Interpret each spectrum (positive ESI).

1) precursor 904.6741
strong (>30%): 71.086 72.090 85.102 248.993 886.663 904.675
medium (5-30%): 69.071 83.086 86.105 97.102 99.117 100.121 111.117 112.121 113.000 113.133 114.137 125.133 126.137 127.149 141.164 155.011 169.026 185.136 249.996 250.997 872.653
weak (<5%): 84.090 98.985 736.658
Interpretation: Neutral losses: CH4O to 872.653. Small ions: 141.164 C10H21+, 127.149 C9H19+, 125.133 C9H17+, 113.133 C8H17+, 111.117 C8H15+, 99.117 C7H15+, 97.102 C7H13+, 85.102 C6H13+, 83.086 C6H11+. Formula: undetermined. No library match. It comes off at 22.0 min.

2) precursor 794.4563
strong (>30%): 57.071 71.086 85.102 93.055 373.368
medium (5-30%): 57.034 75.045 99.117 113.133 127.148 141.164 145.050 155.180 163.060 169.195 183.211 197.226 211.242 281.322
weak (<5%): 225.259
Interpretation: Small ions: 169.195 C12H25+, 141.164 C10H21+, 127.148 C9H19+, 113.133 C8H17+, 99.117 C7H15+, 93.055 C3H9O3+, 85.102 C6H13+, 75.045 C3H7O2+, 71.086 C5H11+. Formula: undetermined. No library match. It comes off at 22.0 min.

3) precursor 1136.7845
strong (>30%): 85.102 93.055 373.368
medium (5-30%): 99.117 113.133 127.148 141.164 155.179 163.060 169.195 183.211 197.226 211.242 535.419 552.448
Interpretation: Small ions: 127.148 C9H19+, 113.133 C8H17+, 99.117 C7H15+, 93.055 C3H9O3+, 85.102 C6H13+. Formula: undetermined. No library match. It comes off at 21.9 min.

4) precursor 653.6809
strong (>30%): 57.071 [C4H9+] 71.086 [C5H11+] 85.102 [C6H13+]
medium (5-30%): 57.034 [C3H5O+] 75.045 [C3H7O2+] 93.055 [C3H9O3+] 97.102 [C7H13+] 99.117 [C7H15+] 113.133 [C8H17+] 127.148 [C9H19+] 141.164 [C10H21+] 155.180 [C11H23+] 373.367
weak (<5%): 111.117 [C8H15+] 169.195 [C12H25+] 187.829
Interpretation: Tentatively Archaeol, CC(C)CCCC(C)CCCC(C)CCCC(C)CCOCC(CO)OCCC(C)CCCC(C)CCCC(C)CCCC(C)C or a related isomer (C43H88O3, [M+H]+). Class: Prenol lipids. (p = 0.52). It comes off at 21.9 min.
Structure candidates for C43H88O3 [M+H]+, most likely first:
  Archaeol, CC(C)CCCC(C)CCCC(C)CCCC(C)CCOCC(CO)OCCC(C)CCCC(C)CCCC(C)CCCC(C)C 0.33
  1,3-bis(3,7,11,15-tetramethylhexadecoxy)propan-2-ol, CC(C)CCCC(C)CCCC(C)CCCC(C)CCOCC(O)COCCC(C)CCCC(C)CCCC(C)CCCC(C)C 0.07
  none of these 0.60

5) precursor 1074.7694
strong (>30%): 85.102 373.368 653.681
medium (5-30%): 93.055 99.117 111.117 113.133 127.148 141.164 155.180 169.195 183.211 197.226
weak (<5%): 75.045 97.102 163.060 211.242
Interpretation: Small ions: 127.148 C9H19+, 113.133 C8H17+, 111.117 C8H15+, 99.117 C7H15+, 93.055 C3H9O3+, 85.102 C6H13+. Formula: undetermined. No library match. It comes off at 21.9 min.

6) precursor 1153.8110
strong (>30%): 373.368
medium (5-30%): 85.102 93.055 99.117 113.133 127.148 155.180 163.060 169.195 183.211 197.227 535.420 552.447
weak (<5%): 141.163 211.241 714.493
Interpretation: Small ions: 155.180 C11H23+, 127.148 C9H19+, 113.133 C8H17+, 99.117 C7H15+, 93.055 C3H9O3+, 85.102 C6H13+. Formula: undetermined. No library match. It comes off at 22.0 min.

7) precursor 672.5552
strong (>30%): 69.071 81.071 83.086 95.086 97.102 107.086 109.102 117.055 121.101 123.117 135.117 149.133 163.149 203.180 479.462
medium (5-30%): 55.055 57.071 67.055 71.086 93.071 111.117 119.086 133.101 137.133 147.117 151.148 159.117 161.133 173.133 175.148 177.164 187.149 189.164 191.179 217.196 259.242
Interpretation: Small ions: 163.149 C12H19+, 159.117 C12H15+, 149.133 C11H17+, 147.117 C11H15+, 133.101 C10H13+, 123.117 C9H15+, 121.101 C9H13+, 119.086 C9H11+, 117.055 C5H9O3+, 111.117 C8H15+, 109.102 C8H13+, 107.086 C8H11+, 97.102 C7H13+, 95.086 C7H11+, 93.071 C7H9+, 83.086 C6H11+, 81.071 C6H9+, 71.086 C5H11+. Candidate ion formulas, none certain: C42H74NO5+ (score 0.24, explains 72%). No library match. It comes off at 21.9 min.

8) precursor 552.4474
strong (>30%): 57.071 [C4H9+] 71.086 [C5H11+] 85.102 [C6H13+] 93.055 [C3H9O3+] 99.117 [C7H15+] 373.368
medium (5-30%): 57.035 [C3H5O+] 75.045 [C3H7O2+] 95.086 [C7H11+] 113.133 [C8H17+] 127.148 [C9H19+] 141.164 [C10H21+] 155.179 [C11H23+] 169.195 [C12H25+] 183.211 [C13H27+] 187.117 197.227 [C14H29+] 211.242 [C15H31+]
weak (<5%): 81.071 [C6H9+] 121.101 [C9H13+] 123.117 [C9H15+] 149.133 [C11H17+] 187.135 [C10H19O3+] 225.258 [C16H33+] 343.096
Interpretation: Probably MGMG O-20:0, C29H58O8, as [M+NH4]+. (p = 0.90). It comes off at 21.9 min.

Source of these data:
Source: Halapricum desulfurican
Instrument: Q Exactive
Material: archaeal cells, intact polar lipids
Strain: HSR12-1
Study: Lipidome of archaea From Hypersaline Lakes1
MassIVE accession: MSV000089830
